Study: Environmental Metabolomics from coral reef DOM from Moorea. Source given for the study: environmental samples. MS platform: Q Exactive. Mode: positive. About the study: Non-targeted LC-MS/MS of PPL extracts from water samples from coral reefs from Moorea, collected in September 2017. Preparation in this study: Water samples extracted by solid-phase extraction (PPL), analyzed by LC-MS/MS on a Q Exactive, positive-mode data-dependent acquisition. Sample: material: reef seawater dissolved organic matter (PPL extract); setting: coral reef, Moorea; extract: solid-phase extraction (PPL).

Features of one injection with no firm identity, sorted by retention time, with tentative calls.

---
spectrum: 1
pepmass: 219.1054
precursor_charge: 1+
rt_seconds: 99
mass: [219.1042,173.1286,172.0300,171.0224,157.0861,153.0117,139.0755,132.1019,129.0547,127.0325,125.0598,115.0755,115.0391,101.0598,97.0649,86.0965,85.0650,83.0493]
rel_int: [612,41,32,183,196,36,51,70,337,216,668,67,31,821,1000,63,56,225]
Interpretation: Tentative composition C10H19O3S+. Confidence 0.88.
Fragment ions: 83.0493 = C5H7O+; 85.0650 = C5H9O+; 97.0649 = C6H9O+; 101.0598 = C5H9O2+; 115.0755 = C6H11O2+; 125.0598 = C7H9O2+ (C3H10OS lost); 129.0547 = C6H9O3+ (C4H10S lost); 139.0755 = C8H11O2+ (C2H8OS lost); 157.0861 = C8H13O3+ (C2H6S lost); 219.1042 = precursor

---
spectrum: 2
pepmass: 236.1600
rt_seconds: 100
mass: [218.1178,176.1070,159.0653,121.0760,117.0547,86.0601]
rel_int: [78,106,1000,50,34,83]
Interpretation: Fragments with one fitting formula: 86.0601 C4H8NO+. Formula: undetermined. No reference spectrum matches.

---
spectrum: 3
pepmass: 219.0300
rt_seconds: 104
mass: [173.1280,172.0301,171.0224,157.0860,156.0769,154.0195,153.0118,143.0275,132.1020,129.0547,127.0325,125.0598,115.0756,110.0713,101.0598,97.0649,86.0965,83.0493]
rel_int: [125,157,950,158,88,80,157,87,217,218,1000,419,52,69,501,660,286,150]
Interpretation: Formula: undetermined. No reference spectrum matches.

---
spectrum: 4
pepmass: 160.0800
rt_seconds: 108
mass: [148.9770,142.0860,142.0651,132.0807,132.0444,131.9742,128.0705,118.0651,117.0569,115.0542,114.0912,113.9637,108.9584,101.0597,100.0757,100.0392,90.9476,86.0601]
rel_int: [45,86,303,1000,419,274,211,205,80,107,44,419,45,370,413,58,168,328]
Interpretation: Fragments with one fitting formula: 100.0757 C5H10NO+, 86.0601 C4H8NO+. Formula: undetermined. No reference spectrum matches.

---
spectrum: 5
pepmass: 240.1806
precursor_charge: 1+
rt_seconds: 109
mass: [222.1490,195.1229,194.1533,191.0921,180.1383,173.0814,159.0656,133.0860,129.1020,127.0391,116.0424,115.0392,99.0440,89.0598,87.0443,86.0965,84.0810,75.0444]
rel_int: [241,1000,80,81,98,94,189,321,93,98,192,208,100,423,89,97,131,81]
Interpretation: Likely formula C10H22O5 ([M+NH4]+, ion C10H26NO5+). This scan alone may not settle the call. Confidence 0.85.
Fragment ions: 75.0444 = C3H7O2+; 87.0443 = C4H7O2+; 89.0598 = C4H9O2+; 99.0440 = C5H7O2+; 115.0392 = C5H7O3+; 195.1229 = C8H19O5+ (C2H7N lost)

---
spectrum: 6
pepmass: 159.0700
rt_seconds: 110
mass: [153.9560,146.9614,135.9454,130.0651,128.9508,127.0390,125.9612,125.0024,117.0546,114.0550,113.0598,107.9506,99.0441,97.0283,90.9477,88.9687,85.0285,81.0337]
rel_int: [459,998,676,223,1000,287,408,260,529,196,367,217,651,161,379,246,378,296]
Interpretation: Likely inorganic or metal-containing ion. This scan alone may not settle the call. Confidence 0.78.

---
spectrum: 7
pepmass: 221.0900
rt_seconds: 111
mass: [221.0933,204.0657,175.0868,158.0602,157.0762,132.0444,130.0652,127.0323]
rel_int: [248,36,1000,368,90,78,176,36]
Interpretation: Likely formula C11H12N2O3 ([M+H]+, ion C11H13N2O3+). Class: Carboxylic acids and derivatives. Confidence 0.87.
Structure candidates, most likely first: 0.10 Oxindolylalanine, NC(CC1C(=O)Nc2ccccc21)C(=O)O as [M+H]+; 0.06 2-hydroxy-tryptophan, NC(Cc1c(O)[nH]c2ccccc12)C(=O)O as [M+H]+; 0.03 NC(Cc1cccc(CC(=O)NO)c1)C(=O)O as [M+H-H2O]+; 0.81 none of these
Fragment ions: 130.0652 = C9H8N+ (C2H5NO3 lost); 132.0444 = C8H6NO+ (C3H7NO2 lost); 157.0762 = C10H9N2+ (CH2O2 + H2O lost); 158.0602 = C10H8NO+ (CH5NO2 lost); 175.0868 = C10H11N2O+ (CH2O2 lost); 221.0933 = precursor

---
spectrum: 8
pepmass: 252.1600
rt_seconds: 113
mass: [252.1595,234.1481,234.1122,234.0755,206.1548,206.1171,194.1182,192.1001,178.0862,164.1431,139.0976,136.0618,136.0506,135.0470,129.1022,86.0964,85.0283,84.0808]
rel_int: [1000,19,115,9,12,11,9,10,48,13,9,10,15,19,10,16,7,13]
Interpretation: Tentative composition C14H22NO3+. Another ion of the same compound would help confirm this.

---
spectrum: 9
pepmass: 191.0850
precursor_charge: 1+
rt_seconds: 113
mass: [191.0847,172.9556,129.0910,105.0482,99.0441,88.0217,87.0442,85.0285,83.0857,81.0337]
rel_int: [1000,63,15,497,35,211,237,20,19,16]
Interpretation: Likely formula C7H14N2O2S ([M+H]+, ion C7H15N2O2S+). Confidence 0.83.
Fragment ions: 85.0285 = C4H5O2+; 87.0442 = C4H7O2+; 88.0217 = C3H6NS+; 99.0441 = C5H7O2+ (C2H8N2S lost); 105.0482 = C3H9N2S+ (C4H6O2 lost); 191.0847 = precursor

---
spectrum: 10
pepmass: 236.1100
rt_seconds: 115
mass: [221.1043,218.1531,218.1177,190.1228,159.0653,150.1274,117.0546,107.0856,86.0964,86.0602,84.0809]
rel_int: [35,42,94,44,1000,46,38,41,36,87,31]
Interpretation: Fragments with one fitting formula: 86.0602 C4H8NO+. Formula: undetermined. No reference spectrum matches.

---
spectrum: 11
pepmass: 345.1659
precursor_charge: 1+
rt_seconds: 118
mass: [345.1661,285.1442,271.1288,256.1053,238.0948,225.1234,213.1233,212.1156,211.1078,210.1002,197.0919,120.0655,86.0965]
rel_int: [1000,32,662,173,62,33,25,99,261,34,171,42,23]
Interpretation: Likely formula C15H24N2O7 ([M+H]+, ion C15H25N2O7+). Class: Carboxylic acids and derivatives. Confidence 0.88.
Fragment ions: 120.0655 = C4H10NO3+; 197.0919 = C9H13N2O3+; 211.1078 = C10H15N2O3+; 212.1156 = C10H16N2O3+•; 225.1234 = C11H17N2O3+; 256.1053 = C11H16N2O5+•; 271.1288 = C12H19N2O5+ (C3H6O2 lost); 285.1442 = C13H21N2O5+ (C2H4O2 lost); 345.1661 = precursor

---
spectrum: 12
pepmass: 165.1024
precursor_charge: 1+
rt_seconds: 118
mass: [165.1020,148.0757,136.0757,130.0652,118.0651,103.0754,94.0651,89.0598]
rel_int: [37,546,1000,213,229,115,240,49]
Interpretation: Likely Kynuramine, NCCC(=O)c1ccccc1N (C9H12N2O, [M+H]+). Class: Organooxygen compounds. Confidence 0.80.
Structure candidates for C9H12N2O [M+H]+, most likely first: 0.80 Kynuramine, NCCC(=O)c1ccccc1N; 0.20 none of these
Fragment ions: 94.0651 = C6H8N+ (piece *c1ccccc1N); 118.0651 = C8H8N+ (CH5NO lost); 130.0652 = C9H8N+ (H2O + NH3 lost); 136.0757 = C8H10NO+ (CH3N lost); 148.0757 = C9H10NO+ (NH3 lost); 165.1020 = precursor

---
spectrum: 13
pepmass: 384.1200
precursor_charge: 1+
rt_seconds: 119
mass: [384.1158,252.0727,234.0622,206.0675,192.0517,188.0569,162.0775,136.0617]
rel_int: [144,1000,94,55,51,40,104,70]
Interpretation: Fragments with one fitting formula: 162.0775 C7H8N5+, 136.0617 C5H6N5+. Formula: undetermined. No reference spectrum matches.

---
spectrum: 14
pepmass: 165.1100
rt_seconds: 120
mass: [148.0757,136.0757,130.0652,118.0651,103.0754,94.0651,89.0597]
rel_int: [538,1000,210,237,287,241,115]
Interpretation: Fragments with one fitting formula: 89.0597 C4H9O2+. Formula: undetermined. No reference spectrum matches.

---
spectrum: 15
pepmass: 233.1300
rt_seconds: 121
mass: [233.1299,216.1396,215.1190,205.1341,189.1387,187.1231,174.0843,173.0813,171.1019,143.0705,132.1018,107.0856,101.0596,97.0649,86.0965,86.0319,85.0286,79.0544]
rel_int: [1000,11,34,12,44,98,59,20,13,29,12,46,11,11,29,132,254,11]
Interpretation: Precursor loses H2O to 215.1190. Fragments with one fitting formula: 107.0856 C8H11+, 86.0965 C5H12N+, 85.0286 C4H5O2+. Formula: undetermined. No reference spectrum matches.

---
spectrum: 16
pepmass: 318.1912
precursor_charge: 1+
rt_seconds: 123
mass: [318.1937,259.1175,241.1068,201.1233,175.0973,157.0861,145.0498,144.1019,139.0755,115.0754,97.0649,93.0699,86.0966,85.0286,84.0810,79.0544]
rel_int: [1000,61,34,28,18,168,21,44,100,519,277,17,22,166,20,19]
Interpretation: Precursor loses C3H9N to 259.1175. Formula candidates: C15H28NO6+ (89% of fragment height). Under C15H28NO6+: main product ions: 259.1175 C12H19O6+, 241.1068 C12H17O5+, 157.0861 C8H13O3+, 145.0498 C6H9O4+, 144.1019 C7H14NO2+, 139.0755 C8H11O2+, 115.0754 C6H11O2+, 97.0649 C6H9O+, 86.0966 C5H12N+, 85.0286 C4H5O2+. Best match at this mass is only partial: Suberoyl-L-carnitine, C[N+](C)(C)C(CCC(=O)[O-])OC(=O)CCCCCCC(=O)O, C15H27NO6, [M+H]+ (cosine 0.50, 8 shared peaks).

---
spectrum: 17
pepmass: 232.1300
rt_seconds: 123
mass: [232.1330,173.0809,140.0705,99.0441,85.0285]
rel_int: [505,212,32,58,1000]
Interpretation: Fragments with one fitting formula: 173.0809 C8H13O4+, 99.0441 C5H7O2+, 85.0285 C4H5O2+. Formula: undetermined. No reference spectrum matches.

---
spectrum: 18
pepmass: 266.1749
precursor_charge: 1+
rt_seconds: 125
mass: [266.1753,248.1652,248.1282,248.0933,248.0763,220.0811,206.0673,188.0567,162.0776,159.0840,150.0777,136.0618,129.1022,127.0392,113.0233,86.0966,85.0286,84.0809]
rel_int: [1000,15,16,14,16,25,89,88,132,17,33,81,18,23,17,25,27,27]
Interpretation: Tentative composition C15H24NO3+. This scan alone may not settle the call.

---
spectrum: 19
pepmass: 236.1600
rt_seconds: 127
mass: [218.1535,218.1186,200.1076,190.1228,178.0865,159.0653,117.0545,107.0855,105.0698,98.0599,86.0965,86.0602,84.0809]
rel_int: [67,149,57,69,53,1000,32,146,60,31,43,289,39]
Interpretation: Fragments with one fitting formula: 86.0602 C4H8NO+. Formula: undetermined. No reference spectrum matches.

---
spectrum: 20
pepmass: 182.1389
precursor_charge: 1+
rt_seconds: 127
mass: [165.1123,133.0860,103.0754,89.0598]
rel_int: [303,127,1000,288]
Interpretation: Likely Triethylene glycol monomethyl ether, COCCOCCOCCO (C7H16O4, [M+NH4]+). Class: Organooxygen compounds. Confidence 0.80.
Structure candidates for C7H16O4 [M+NH4]+, most likely first: 0.80 Triethylene glycol monomethyl ether, COCCOCCOCCO; 0.20 none of these
Fragment ions: 89.0598 = C4H9O2+ (C3H11NO2 lost); 103.0754 = C5H11O2+ (piece *CCOCCOC); 133.0860 = C6H13O3+ (CH7NO lost); 165.1123 = C7H17O4+ (NH3 lost)

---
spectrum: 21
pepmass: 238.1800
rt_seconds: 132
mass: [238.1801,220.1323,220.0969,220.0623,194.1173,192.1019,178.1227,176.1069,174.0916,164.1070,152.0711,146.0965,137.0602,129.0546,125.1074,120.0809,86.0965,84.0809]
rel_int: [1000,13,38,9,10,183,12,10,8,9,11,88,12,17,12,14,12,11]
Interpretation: Fragments with one fitting formula: 152.0711 C8H10NO2+, 137.0602 C8H9O2+, 120.0809 C8H10N+, 86.0965 C5H12N+, 84.0809 C5H10N+. Formula: undetermined. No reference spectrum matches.

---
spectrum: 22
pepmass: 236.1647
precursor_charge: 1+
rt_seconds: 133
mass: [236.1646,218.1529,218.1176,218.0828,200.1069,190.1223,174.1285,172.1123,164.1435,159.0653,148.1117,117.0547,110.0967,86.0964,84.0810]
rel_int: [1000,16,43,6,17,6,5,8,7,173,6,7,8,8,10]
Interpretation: Tentative composition C14H22NO2+. This scan alone may not settle the call.

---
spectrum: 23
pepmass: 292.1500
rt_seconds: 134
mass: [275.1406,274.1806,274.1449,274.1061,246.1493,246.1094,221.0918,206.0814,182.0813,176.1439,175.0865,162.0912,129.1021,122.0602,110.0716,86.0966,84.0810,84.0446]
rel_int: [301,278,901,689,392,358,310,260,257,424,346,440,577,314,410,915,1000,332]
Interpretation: Fragments with one fitting formula: 129.1021 C6H13N2O+, 122.0602 C7H8NO+, 110.0716 C5H8N3+, 86.0966 C5H12N+, 84.0810 C5H10N+, 84.0446 C4H6NO+. Formula: undetermined. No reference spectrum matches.

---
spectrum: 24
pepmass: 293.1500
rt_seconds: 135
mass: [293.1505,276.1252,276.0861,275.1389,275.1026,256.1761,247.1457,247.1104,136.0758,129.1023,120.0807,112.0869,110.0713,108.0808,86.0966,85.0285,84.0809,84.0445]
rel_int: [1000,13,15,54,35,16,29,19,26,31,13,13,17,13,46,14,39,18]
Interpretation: Tentative composition C15H21N2O4+. Confidence 0.57.
Fragment ions: 84.0445 = C4H6NO+; 84.0809 = C5H10N+; 85.0285 = C4H5O2+; 86.0966 = C5H12N+; 108.0808 = C7H10N+; 120.0807 = C8H10N+; 129.1023 = C6H13N2O+; 136.0758 = C8H10NO+; 275.1389 = C15H19N2O3+ (H2O lost); 293.1505 = precursor

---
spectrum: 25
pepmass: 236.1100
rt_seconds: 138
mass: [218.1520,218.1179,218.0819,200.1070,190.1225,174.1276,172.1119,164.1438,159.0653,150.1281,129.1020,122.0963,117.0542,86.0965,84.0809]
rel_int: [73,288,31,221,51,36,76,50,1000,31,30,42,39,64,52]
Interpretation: Fragments with one fitting formula: 172.1119 C12H14N+, 164.1438 C11H18N+, 86.0965 C5H12N+, 84.0809 C5H10N+. Formula: undetermined. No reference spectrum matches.
